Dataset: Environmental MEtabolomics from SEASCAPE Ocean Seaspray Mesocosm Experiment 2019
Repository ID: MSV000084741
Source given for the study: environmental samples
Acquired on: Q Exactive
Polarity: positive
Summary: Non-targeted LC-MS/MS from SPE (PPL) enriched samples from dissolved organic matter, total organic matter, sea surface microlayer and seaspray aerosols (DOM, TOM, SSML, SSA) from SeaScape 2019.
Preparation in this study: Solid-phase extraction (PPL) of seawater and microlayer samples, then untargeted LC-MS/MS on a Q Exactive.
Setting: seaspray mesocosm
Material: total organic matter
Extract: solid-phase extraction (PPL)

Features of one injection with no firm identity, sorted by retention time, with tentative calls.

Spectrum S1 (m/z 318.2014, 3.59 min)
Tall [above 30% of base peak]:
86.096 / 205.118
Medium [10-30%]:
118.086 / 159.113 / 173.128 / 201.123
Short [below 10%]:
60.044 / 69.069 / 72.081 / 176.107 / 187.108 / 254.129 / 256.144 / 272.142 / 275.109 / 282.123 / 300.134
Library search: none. Tentative formulas, best first: C14H28N3O5+, score 0.13. Fragments with one fitting formula: 173.128 C8H17N2O2+, 159.113 C7H15N2O2+, 118.086 C5H12NO2+, 86.096 C5H12N+, 72.081 C4H10N+. Possible markers: 86.096 (leucine or isoleucine immonium).

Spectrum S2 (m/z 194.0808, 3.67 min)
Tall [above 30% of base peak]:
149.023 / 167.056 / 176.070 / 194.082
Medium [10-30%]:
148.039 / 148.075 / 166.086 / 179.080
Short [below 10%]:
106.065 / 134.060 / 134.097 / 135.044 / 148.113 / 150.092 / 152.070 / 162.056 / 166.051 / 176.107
C10H12NO3+; most likely C10H11NO3 as [M+H]+. No structure assigned. Estimated probability 0.86.
Fragment ions: 194.082 C10H12NO3+ (precursor) | 176.070 C10H10NO2+ (loss of H2O) | 166.086 C9H12NO2+ (loss of CO) | 166.051 C8H8NO3+ (loss of C2H4) | 162.056 C9H8NO2+ (loss of CH4O) | 152.070 C8H10NO2+ (loss of C2H2O) | 150.092 C9H12NO+ (loss of CO2) | 149.023 C8H5O3+ (loss of C2H7N) | 148.075 C9H10NO+ (loss of CH2O2) | 148.039 C8H6NO2+ (loss of C2H6O) | 135.044 C8H7O2+ (loss of C2H5NO) | 134.060 C8H8NO+ (loss of C2H4O2) | 106.065 C7H8N+ (loss of C3H4O3)

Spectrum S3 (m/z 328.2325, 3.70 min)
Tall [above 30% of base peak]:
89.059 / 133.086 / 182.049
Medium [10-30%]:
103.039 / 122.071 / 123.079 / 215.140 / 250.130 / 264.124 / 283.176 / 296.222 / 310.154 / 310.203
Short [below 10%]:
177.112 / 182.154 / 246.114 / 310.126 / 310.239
C14H34NO7+; most likely C14H30O7 as [M+NH4]+. No structure assigned. Estimated probability 0.76.
Possible structures for C14H30O7 [M+NH4]+ (probability): 0.14 CCOCCOCCOCCOCCOCCOCCO | 0.04 CCC(O)COCCOCCOCCOCCOCCO | 0.82 other
Fragment ions: 283.176 C12H27O7+ (loss of C2H7N) | 182.154 C11H20NO+ (loss of C3H14O6) | 177.112 C8H17O4+ (loss of C6H17NO3) | 133.086 C6H13O3+ (loss of C8H21NO4) | 103.039 C4H7O3+ | 89.059 C4H9O2+

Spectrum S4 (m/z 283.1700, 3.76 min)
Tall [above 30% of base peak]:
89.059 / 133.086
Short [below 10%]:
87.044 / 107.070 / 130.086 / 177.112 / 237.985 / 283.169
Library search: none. Formula: undetermined. Fragments with one fitting formula: 133.086 C6H13O3+, 107.070 C4H11O3+, 89.059 C4H9O2+. Possible markers: 133.086 (polyethylene glycol unit), 89.059 (polyethylene glycol unit).

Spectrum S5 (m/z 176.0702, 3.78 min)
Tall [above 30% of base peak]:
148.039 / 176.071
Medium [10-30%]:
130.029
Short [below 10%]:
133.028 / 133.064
Tentatively 2-ethylisoindole-1,3-dione, CCN1C(=O)c2ccccc2C1=O (C10H9NO2, [M+H]+). Estimated probability 0.57.
Possible structures for C10H9NO2 [M+H]+ (probability): 0.57 2-ethylisoindole-1,3-dione, CCN1C(=O)c2ccccc2C1=O | 0.43 other
Fragment ions: 176.071 C10H10NO2+ (precursor) | 148.039 C8H6NO2+ (loss of C2H4) | 133.028 C8H5O2+ (loss of C2H5N)

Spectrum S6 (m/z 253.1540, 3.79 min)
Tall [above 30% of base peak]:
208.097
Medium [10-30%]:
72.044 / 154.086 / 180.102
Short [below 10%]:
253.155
C13H21N2O3+; most likely C13H20N2O3 as [M+H]+. No structure assigned. Estimated probability 0.76.
Possible structures for C13H20N2O3 [M+H]+ (probability): 0.06 COc1ccc(OC(=O)N(C)C)c(CN(C)C)c1 | 0.04 COc1ccc(CN(C)C)c(OC(=O)N(C)C)c1 | 0.90 other
Fragment ions: 253.155 C13H21N2O3+ (precursor) | 208.097 C11H14NO3+ (loss of C2H7N) | 180.102 C10H14NO2+ (loss of C3H7NO) | 154.086 C8H12NO2+ (loss of C5H9NO) | 72.044 C3H6NO+ (loss of C10H15NO2)

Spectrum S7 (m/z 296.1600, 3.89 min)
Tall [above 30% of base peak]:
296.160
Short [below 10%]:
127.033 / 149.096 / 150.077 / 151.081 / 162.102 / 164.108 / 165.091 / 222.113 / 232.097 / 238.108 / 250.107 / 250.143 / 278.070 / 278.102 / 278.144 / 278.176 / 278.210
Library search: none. Tentative formulas, best first: C14H22N3O4+, score 0.26. Fragments with one fitting formula: 162.102 C9H12N3+, 150.077 C6H8N5+, 149.096 C10H13O+.

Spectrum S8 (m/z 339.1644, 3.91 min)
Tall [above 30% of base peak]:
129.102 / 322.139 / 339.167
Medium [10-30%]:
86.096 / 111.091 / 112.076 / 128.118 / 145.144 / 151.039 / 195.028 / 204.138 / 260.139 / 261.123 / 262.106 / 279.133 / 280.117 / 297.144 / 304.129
Tentative composition C15H23N4O5+. Estimated probability 0.63.
Fragment ions: 339.167 C15H23N4O5+ (precursor) | 322.139 C15H20N3O5+ (loss of NH3) | 304.129 C15H18N3O4+ (loss of H2O + NH3) | 297.144 C14H21N2O5+ (loss of CH2N2) | 280.117 C14H18NO5+ (loss of CH5N3) | 279.133 C14H19N2O4+ (loss of CH4N2O) | 261.123 C14H17N2O3+ (loss of CH6N2O2) | 260.139 C14H18N3O2+ (loss of CH5NO3) | 204.138 C13H18NO+ (loss of C2H5N3O4) | 195.028 C9H7O5+ (loss of C6H16N4) | 151.039 C8H7O3+ (loss of C7H16N4O2) | 145.144 C6H17N4+ (loss of C9H6O5) | 129.102 C6H13N2O+ | 128.118 C6H14N3+ | 112.076 C6H10NO+ | 111.091 C6H11N2+ | 86.096 C5H12N+

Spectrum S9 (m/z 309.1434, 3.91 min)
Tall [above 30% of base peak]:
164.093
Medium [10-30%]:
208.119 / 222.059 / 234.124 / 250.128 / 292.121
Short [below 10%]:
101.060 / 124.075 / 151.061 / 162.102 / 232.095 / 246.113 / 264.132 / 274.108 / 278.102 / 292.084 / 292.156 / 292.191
Tentative composition C15H21N2O5+. A better scan would help confirm this.

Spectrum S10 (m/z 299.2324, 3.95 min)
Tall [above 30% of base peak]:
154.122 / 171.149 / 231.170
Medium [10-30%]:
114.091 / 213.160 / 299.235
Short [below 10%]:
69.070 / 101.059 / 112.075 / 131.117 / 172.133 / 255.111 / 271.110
C16H31N2O3+; most likely C16H30N2O3 as [M+H]+. No structure assigned. Estimated probability 0.73.
Fragment ions: 299.235 C16H31N2O3+ (precursor) | 231.170 C11H23N2O3+ (loss of C5H8) | 213.160 C11H21N2O2+ (loss of C5H10O) | 171.149 C9H19N2O+ (loss of C7H12O2) | 154.122 C9H16NO+ (loss of C7H15NO2) | 131.117 C6H15N2O+ (loss of C10H16O2) | 114.091 C6H12NO+ (loss of C10H19NO2) | 101.059 C5H9O2+ (loss of C11H22N2O) | 69.070 C5H9+

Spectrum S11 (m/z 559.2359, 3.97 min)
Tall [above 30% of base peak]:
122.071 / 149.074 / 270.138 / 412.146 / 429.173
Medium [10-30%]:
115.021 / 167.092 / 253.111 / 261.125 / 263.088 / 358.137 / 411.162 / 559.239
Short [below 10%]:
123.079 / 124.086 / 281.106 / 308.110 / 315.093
C23H39N6O6S2+; most likely C23H38N6O6S2 as [M+H]+. No structure assigned. Estimated probability 0.83.
Possible structures for C23H38N6O6S2 [M+H]+ (probability): 0.10 CC(=C(CCO)SSCCNC(=O)CCNC(=O)C(O)C(C)(C)CO)N(C=O)Cc1cnc(C)nc1N (in silico) | 0.90 other
Fragment ions: 559.239 C23H39N6O6S2+ (precursor) | 429.173 C17H29N6O3S2+ (loss of C6H10O3) | 412.146 C17H26N5O3S2+ (loss of C6H13NO3) | 358.137 C14H24N5O2S2+ | 308.110 C11H22N3O3S2+ | 253.111 C11H17N4OS+ | 167.092 C7H11N4O+ | 149.074 C5H13N2OS+ | 124.086 C6H10N3+ | 122.071 C6H8N3+ | 115.021 C5H7OS+

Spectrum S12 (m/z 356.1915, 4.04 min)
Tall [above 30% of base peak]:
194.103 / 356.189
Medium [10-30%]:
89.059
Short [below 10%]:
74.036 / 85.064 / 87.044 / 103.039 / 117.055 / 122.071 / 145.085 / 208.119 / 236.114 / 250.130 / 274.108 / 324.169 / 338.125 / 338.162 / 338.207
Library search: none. Formula: undetermined. Fragments with one fitting formula: 145.085 C7H13O3+, 103.039 C4H7O3+, 89.059 C4H9O2+.

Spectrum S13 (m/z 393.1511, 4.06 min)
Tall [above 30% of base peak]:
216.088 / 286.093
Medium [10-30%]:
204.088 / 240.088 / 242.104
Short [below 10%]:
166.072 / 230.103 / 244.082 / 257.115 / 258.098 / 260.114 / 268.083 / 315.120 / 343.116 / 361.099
Tentative composition C16H21N6O6+. Estimated probability 0.61.
Possible structures for C16H20N6O6 [M+H]+ (probability): 0.25 COC(=O)NC(C(=O)OC)C(O)Cc1c(C)nc2n(C)c3nc[nH]c3c(=O)n12 | 0.03 COC(Cc1c(C)nc2n(C)c3nc[nH]c3c(=O)n12)C(NC(=O)CO)C(=O)O (in silico) | 0.72 other
Fragment ions: 315.120 C14H15N6O3+ (loss of C2H6O3) | 286.093 C13H12N5O3+ (loss of C3H9NO3) | 260.114 C12H14N5O2+ (loss of C4H7NO4) | 257.115 C12H13N6O+ (loss of C4H8O5) | 242.104 C12H12N5O+ (loss of C4H9NO5) | 240.088 C12H10N5O+ (loss of C4H11NO5) | 216.088 C10H10N5O+ (loss of C6H11NO5) | 204.088 C9H10N5O+ (loss of C7H11NO5)

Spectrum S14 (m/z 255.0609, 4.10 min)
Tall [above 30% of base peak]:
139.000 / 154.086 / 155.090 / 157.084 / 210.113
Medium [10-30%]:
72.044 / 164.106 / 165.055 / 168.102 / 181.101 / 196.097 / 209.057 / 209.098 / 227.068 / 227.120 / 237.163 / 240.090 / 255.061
Tentative composition C10H11N2O6+. A better scan would help confirm this.

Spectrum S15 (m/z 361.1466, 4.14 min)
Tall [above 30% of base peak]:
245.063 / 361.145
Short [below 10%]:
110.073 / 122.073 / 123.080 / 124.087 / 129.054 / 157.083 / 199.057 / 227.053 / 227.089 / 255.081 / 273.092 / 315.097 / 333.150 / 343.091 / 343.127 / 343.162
C14H26NaO9+; most likely C14H26O9 as [M+Na]+. No structure assigned. Estimated probability 0.85.
Fragment ions: 361.145 C14H26NaO9+ (precursor) | 245.063 C8H14NaO7+ (loss of C6H12O2) | 227.089 C9H16NaO5+ (loss of C5H10O4) | 227.053 C8H12NaO6+ (loss of C6H14O3) | 199.057 C7H12NaO5+ (loss of C7H14O4) | 157.083 C6H14NaO3+ | 129.054 C6H9O3+ | 123.080 C8H11O+

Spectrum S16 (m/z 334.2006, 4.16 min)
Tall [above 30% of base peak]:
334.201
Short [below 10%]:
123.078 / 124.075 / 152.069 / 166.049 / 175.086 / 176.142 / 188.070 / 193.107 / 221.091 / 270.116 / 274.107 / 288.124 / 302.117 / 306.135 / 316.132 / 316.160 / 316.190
Tentative composition C19H28NO4+. A better scan would help confirm this.

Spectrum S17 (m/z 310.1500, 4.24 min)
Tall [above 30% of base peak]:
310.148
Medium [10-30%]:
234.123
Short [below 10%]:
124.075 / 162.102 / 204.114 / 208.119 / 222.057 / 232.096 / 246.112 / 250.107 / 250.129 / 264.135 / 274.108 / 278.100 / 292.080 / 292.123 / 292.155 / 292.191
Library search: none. Formula: undetermined. Precursor loses C2H4O2 to 250.129. Fragments with one fitting formula: 162.102 C9H12N3+.

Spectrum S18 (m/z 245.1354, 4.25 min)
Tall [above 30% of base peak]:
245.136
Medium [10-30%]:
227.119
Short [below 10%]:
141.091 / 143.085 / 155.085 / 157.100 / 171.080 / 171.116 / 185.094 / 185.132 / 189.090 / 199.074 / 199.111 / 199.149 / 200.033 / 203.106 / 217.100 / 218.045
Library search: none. Formula: undetermined. Fragments with one fitting formula: 155.085 C12H11+, 143.085 C11H11+.

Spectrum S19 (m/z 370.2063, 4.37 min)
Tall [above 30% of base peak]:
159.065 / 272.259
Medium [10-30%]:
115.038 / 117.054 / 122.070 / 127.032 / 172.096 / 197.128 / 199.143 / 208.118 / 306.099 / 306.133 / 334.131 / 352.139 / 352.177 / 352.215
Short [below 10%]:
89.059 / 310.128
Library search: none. Formula: undetermined. Fragments with one fitting formula: 115.038 C5H7O3+, 89.059 C4H9O2+.

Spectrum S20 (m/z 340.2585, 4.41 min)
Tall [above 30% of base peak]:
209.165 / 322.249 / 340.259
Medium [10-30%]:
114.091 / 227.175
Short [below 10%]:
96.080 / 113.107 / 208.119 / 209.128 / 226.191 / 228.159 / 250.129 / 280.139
[M+H]+ of C18H33N3O3, probably O=C1CCCCCNC(=O)CCCCCNC(=O)CCCCCN1. Estimated probability 0.73.
Possible structures for C18H33N3O3 [M+H]+ (probability): 0.73 O=C1CCCCCNC(=O)CCCCCNC(=O)CCCCCN1 | 0.27 other
Fragment ions: 340.259 C18H34N3O3+ (precursor) | 322.249 C18H32N3O2+ (loss of H2O) | 227.175 C12H23N2O2+ (loss of C6H11NO) | 226.191 C12H24N3O+ (loss of C6H10O2) | 209.165 C12H21N2O+ (loss of C6H13NO2) | 114.091 C6H12NO+ | 96.080 C6H10N+

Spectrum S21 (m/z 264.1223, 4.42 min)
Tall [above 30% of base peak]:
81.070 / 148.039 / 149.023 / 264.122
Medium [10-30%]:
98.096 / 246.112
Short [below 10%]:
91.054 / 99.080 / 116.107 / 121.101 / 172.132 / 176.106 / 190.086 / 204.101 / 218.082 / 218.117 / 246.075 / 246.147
Tentatively 2-[(4-hydroxycyclohexyl)carbamoyl]benzoic acid, O=C(O)c1ccccc1C(=O)NC1CCC(O)CC1 (C14H17NO4, [M+H]+). Class: Benzene and substituted derivatives. Estimated probability 0.62.
Possible structures (probability): 0.62 2-[(4-hydroxycyclohexyl)carbamoyl]benzoic acid, O=C(O)c1ccccc1C(=O)NC1CCC(O)CC1 as [M+H]+ | 0.04 Phthalofyne, C#CC(C)(CC)OC(=O)c1ccccc1C(=O)O as [M+NH4]+ | 0.34 other
Fragment ions: 264.122 C14H18NO4+ (precursor) | 246.112 C14H16NO3+ (loss of H2O) | 218.117 C13H16NO2+ (loss of CH2O2) | 204.101 C12H14NO2+ (loss of C2H4O2) | 190.086 C11H12NO2+ (loss of C3H6O2) | 176.106 C11H14NO+ (loss of C3H4O3) | 149.023 C8H5O3+ (loss of C6H13NO) | 148.039 C8H6NO2+ (loss of C6H12O2) | 121.101 C9H13+ (loss of C5H5NO4) | 116.107 C6H14NO+ (loss of C8H4O3) | 99.080 C6H11O+ (loss of C8H7NO3) | 98.096 C6H12N+ (loss of C8H6O4) | 91.054 C7H7+ (loss of C7H11NO4) | 81.070 C6H9+ (loss of C8H9NO4)

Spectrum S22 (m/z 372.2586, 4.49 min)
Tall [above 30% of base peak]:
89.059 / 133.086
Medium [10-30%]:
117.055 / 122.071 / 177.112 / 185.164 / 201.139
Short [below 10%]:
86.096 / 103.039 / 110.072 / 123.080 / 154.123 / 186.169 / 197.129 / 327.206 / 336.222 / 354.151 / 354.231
Tentative composition C16H38NO8+. Class: Organooxygen compounds. Estimated probability 0.73.
Possible structures for C16H34O8 [M+NH4]+ (probability): 0.18 CCOCCOCCOCCOCCOCCOCCOCCO | 0.82 other
Fragment ions: 177.112 C8H17O4+ (loss of C8H21NO4) | 154.123 C9H16NO+ | 133.086 C6H13O3+ | 123.080 C8H11O+ | 117.055 C5H9O3+ | 103.039 C4H7O3+ | 89.059 C4H9O2+

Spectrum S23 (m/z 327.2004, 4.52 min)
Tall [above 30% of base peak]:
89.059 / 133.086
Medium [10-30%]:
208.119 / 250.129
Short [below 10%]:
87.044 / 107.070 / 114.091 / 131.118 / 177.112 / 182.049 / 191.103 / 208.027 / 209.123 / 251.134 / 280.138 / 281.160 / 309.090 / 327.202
[M+H]+ of C14H30O8, probably heptaethylene glycol, OCCOCCOCCOCCOCCOCCOCCO. Class: Organooxygen compounds. Estimated probability 0.88.
Possible structures for C14H30O8 [M+H]+ (probability): 0.88 heptaethylene glycol, OCCOCCOCCOCCOCCOCCOCCO | 0.12 other
Fragment ions: 327.202 C14H31O8+ (precursor) | 281.160 C12H25O7+ (loss of C2H6O) | 133.086 C6H13O3+ (*CCOCCOCCO) | 107.070 C4H11O3+ (*OCCOCCO) | 89.059 C4H9O2+ (*CCOCCO)

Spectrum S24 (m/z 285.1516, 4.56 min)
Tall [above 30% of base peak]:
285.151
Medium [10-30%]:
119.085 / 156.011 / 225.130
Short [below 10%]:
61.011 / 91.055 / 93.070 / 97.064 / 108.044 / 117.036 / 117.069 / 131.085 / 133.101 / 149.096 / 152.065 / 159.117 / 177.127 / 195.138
Tentative composition C15H25O3S+. A better scan would help confirm this. Estimated probability 0.78.
Fragment ions: 285.151 C15H25O3S+ (precursor) | 225.130 C13H21OS+ (loss of C2H4O2) | 195.138 C12H19O2+ (loss of C3H6OS) | 177.127 C12H17O+ (loss of C3H8O2S) | 159.117 C12H15+ (loss of C3H10O3S) | 152.065 C9H12S+• | 149.096 C10H13O+ (loss of C5H12O2S) | 133.101 C10H13+ (loss of C5H12O3S) | 131.085 C10H11+ (loss of C5H14O3S) | 119.085 C9H11+ (loss of C6H14O3S) | 117.069 C9H9+ (loss of C6H16O3S) | 117.036 C5H9OS+ (loss of C10H16O2) | 97.064 C6H9O+ (loss of C9H16O2S) | 93.070 C7H9+ (loss of C8H16O3S) | 91.055 C7H7+ (loss of C8H18O3S) | 61.011 C2H5S+

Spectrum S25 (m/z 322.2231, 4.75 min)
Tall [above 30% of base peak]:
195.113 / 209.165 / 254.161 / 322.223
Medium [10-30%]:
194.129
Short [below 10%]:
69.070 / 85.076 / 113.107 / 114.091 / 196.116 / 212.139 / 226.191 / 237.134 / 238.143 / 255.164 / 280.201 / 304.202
Tentative composition C16H28N5O2+. Estimated probability 0.51.
Fragment ions: 322.223 C16H28N5O2+ (precursor) | 254.161 C11H20N5O2+ (loss of C5H8) | 237.134 C11H17N4O2+ (loss of C5H11N) | 226.191 C12H24N3O+ (loss of C4H4N2O) | 212.139 C10H18N3O2+ (loss of C6H10N2) | 209.165 C12H21N2O+ (loss of C4H7N3O) | 195.113 C10H15N2O2+ (loss of C6H13N3) | 194.129 C10H16N3O+ (loss of C6H12N2O) | 114.091 C6H12NO+
